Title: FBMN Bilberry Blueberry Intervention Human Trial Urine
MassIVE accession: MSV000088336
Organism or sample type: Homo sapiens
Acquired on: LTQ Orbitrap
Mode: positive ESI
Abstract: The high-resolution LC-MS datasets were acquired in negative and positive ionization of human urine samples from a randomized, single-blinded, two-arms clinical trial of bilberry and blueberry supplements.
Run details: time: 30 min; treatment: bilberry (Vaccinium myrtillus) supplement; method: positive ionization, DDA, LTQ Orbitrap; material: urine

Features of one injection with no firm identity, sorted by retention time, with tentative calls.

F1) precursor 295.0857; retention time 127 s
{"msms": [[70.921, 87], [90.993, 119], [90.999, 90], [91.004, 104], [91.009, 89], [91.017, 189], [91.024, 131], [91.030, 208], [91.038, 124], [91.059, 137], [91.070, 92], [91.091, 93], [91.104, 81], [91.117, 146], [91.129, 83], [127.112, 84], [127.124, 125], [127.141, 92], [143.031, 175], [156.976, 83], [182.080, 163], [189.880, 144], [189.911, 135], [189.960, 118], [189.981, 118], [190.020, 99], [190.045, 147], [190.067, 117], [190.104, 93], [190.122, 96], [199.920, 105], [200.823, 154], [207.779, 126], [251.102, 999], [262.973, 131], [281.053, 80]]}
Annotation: No confident match or formula.

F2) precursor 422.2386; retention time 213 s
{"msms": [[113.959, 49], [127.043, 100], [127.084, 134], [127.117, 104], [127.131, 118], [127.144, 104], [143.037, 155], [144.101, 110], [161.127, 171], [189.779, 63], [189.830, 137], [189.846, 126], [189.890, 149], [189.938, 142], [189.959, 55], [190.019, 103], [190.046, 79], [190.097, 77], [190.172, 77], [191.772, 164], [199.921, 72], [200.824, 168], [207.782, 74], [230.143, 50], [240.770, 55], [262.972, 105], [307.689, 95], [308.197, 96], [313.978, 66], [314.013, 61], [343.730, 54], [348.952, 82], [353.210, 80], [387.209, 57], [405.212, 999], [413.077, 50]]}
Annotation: Formula candidates: C19H36NO9+ 0.11. Mass differences fit NH3 to 405.212.

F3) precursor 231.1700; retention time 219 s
{"msms": [[51.949, 77], [76.914, 77], [86.096, 999, "C5H12N+"], [90.963, 81], [90.980, 119], [90.988, 114], [90.994, 85], [91.007, 93], [91.013, 160], [91.029, 86, "C5H3N2+"], [91.041, 106, "C6H5N+•"], [91.063, 74], [91.076, 79], [91.087, 92, "C3H11N2O+"], [91.112, 74], [118.086, 79, "C5H12NO2+"], [127.073, 82], [127.078, 78], [127.104, 119], [127.113, 77], [127.155, 87], [127.167, 84], [143.022, 103], [173.056, 135], [185.164, 523, "C10H21N2O+ (CH2O2 lost)"], [189.816, 108], [189.833, 78], [189.857, 111], [189.887, 108], [189.917, 90], [189.932, 82], [189.968, 100], [190.050, 114], [200.821, 127], [207.793, 94], [213.160, 137, "C11H21N2O2+ (H2O lost)"]]}
Annotation: C11H23N2O3+; most likely C11H22N2O3 as [M+H]+. No structure assigned. Likely class: Carboxylic acids and derivatives. (p = 0.80).
Candidates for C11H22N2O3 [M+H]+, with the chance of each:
  H-Ile-Val-OH, CCC(C)C(N)C(=O)NC(C(=O)O)C(C)C, p=13%
  Leucylvaline, CC(C)CC(N)C(=O)NC(C(=O)O)C(C)C, p=7%
  something else, p=80%

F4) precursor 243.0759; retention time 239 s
{"msms": [[90.945, 46], [90.962, 74], [90.971, 46], [90.975, 41], [90.986, 55], [90.993, 78], [91.015, 46], [91.044, 71], [91.069, 69], [91.095, 42], [127.054, 40, "C10H7+"], [127.075, 62], [127.116, 46], [127.127, 46], [143.038, 67], [156.984, 41], [189.778, 46], [189.816, 58], [189.864, 49], [189.892, 43], [189.927, 60], [190.001, 53], [191.773, 71], [200.823, 65], [225.065, 999, "C13H9N2O2+ (H2O lost)"], [243.076, 704, "C13H11N2O3+ (precursor)"]]}
Annotation: Tentatively 2-(4-hydroxyphenylazo)benzoic acid, O=C(O)c1ccccc1N=Nc1ccc(O)cc1 (C13H10N2O3, [M+H]+). (p = 0.56).
Candidates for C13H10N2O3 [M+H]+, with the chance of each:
  2-(4-hydroxyphenylazo)benzoic acid, O=C(O)c1ccccc1N=Nc1ccc(O)cc1, p=56%
  2-hydroxy-5-phenyldiazenylbenzoic acid, O=C(O)c1cc(N=Nc2ccccc2)ccc1O, p=3%
  something else, p=41%

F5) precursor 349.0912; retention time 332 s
{"msms": [[90.997, 44], [91.003, 45, "C2H3O4+"], [91.008, 43], [91.019, 44], [91.027, 50], [91.050, 45], [91.079, 54], [143.030, 52], [161.023, 48, "C9H5O3+"], [179.033, 43, "C9H7O4+"], [183.028, 488, "C8H7O5+"], [189.855, 43], [189.930, 42], [189.991, 50], [190.017, 44], [193.049, 86, "C10H9O4+"], [200.822, 59], [225.039, 683, "C10H9O6+"], [262.979, 48], [303.086, 578, "C16H15O6+ (CH2O2 lost)"], [331.080, 999, "C17H15O7+ (H2O lost)"]]}
Annotation: C17H17O8+; most likely C17H16O8 as [M+H]+. No structure assigned. (p = 0.77).
Candidates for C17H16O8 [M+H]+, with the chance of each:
  COc1cc(O)c(C(C=O)C(O)CO)c2oc(=O)c3c(c12)CCC3=O, p=12%
  COc1cc(O)c(C(CO)C(O)C=O)c2oc(=O)c3c(c12)CCC3=O, p=6%
  COc1cc(O)c2c(c1OC)OC(c1ccc(O)c(O)c1)C(O)C2=O, p=3%
  something else, p=79%

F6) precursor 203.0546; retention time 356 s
{"msms": [[90.976, 46], [90.991, 42], [91.003, 51, "C2H3O4+"], [91.010, 51], [91.034, 40], [91.063, 60], [115.038, 44, "C5H7O3+ (C3H4O3 lost)"], [139.003, 51], [157.049, 999, "C7H9O4+ (CH2O2 lost)"], [185.044, 781, "C8H9O5+ (H2O lost)"], [189.959, 56], [189.983, 42], [200.827, 58]]}
Annotation: C8H11O6+; most likely C8H10O6 as [M+H]+. No structure assigned. (p = 0.74)

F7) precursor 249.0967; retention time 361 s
{"msms": [[90.996, 72], [91.004, 72], [91.011, 61], [91.022, 72], [91.032, 87], [91.054, 66, "C7H7+"], [91.082, 51], [91.085, 50], [91.109, 61], [127.090, 41], [127.103, 45], [127.130, 67], [143.036, 81], [157.049, 905, "C7H9O4+ (C3H8O3 lost)"], [175.059, 202, "C7H11O5+ (C3H6O2 lost)"], [189.844, 48], [189.865, 57], [189.900, 79], [189.914, 44], [189.943, 92], [189.972, 59], [190.003, 60], [190.052, 56], [190.073, 43], [191.770, 72], [200.827, 94], [203.054, 72, "C8H11O6+ (C2H6O lost)"], [203.091, 999, "C9H15O5+ (CH2O2 lost)"], [207.101, 76], [207.786, 44]]}
Annotation: C10H17O7+; most likely C10H16O7 as [M+H]+. No structure assigned. (p = 0.82)

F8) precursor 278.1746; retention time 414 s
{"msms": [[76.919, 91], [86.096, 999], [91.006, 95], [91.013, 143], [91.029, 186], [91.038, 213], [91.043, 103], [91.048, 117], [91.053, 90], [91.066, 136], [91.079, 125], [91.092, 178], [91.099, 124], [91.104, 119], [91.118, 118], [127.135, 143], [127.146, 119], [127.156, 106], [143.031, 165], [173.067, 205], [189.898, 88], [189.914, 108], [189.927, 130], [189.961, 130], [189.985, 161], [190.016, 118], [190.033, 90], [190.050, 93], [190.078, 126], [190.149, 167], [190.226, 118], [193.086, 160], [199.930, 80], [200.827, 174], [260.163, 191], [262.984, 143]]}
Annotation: Ion formula C16H24NO3+; adduct and structure open. Some main peaks are unassigned, so the spectrum may be mixed.

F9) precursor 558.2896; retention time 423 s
{"msms": [[143.026, 71], [173.060, 107, "C11H9O2+"], [189.858, 65], [189.888, 90], [189.920, 91], [189.925, 83], [189.971, 65], [190.019, 112, "C2H8NO9+"], [190.043, 77], [190.070, 52, "C7H12NO5+"], [190.112, 108], [190.188, 71], [199.929, 75], [200.829, 109], [207.792, 65], [215.979, 41], [262.985, 91], [271.981, 41], [314.090, 49], [329.209, 48, "C21H29O3+"], [341.702, 54], [347.221, 494, "C21H31O4+"], [348.939, 52], [353.184, 162], [365.231, 999, "C21H33O5+"], [422.360, 47], [467.378, 60], [467.529, 207], [474.947, 87], [480.723, 245], [505.240, 63], [523.251, 248, "C27H39O10+ (H2O + NH3 lost)"], [541.261, 128]]}
Annotation: Tentative composition C27H44NO11+. (p = 0.81)
